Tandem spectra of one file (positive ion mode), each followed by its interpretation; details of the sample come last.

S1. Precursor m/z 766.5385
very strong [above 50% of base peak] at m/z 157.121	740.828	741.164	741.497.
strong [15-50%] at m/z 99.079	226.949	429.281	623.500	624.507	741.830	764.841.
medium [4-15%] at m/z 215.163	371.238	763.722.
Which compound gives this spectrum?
A weak lead: PA 40:6, C43H73O8P, [M+NH4]+. RT = 623 s

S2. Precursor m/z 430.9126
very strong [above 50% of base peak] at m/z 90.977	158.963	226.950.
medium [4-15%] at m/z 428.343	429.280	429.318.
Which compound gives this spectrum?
Likely inorganic or metal-containing ion. Estimated probability 0.80. RT = 627 s

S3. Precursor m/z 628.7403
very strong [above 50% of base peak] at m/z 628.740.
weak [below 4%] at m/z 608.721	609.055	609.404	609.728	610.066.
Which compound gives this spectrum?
Likely inorganic or metal-containing ion. This scan alone may not settle the call. Estimated probability 0.57. RT = 635 s

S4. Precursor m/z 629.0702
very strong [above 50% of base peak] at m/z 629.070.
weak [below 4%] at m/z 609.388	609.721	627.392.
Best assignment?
Likely inorganic or metal-containing ion. This scan alone may not settle the call. Estimated probability 0.77. RT = 636 s

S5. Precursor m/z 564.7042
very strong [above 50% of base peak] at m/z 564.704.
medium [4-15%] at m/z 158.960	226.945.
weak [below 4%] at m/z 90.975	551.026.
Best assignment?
Likely inorganic or metal-containing ion. Estimated probability 0.80. RT = 646 s

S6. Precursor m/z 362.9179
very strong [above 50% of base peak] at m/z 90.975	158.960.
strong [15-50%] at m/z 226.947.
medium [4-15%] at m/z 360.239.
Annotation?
Likely inorganic or metal-containing ion. Estimated probability 0.80. RT = 646 s

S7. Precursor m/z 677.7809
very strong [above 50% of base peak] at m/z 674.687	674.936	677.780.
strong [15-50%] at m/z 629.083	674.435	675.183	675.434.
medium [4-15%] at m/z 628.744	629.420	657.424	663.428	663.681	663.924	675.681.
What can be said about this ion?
Likely inorganic or metal-containing ion. This scan alone may not settle the call. Estimated probability 0.75. RT = 647 s

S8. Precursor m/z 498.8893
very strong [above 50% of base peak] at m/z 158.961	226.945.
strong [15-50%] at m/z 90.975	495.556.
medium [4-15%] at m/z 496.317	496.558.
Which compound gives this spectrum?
Likely inorganic or metal-containing ion. This scan alone may not settle the call. Estimated probability 0.61. RT = 647 s

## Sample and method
Sample origin: Mus musculus
Instrument: impact
Preparation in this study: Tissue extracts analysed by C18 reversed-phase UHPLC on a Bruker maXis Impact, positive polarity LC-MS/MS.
Material: vagina
Treatment: Candida colonization
Method: C18 RP-UHPLC positive maXis Impact
Tags: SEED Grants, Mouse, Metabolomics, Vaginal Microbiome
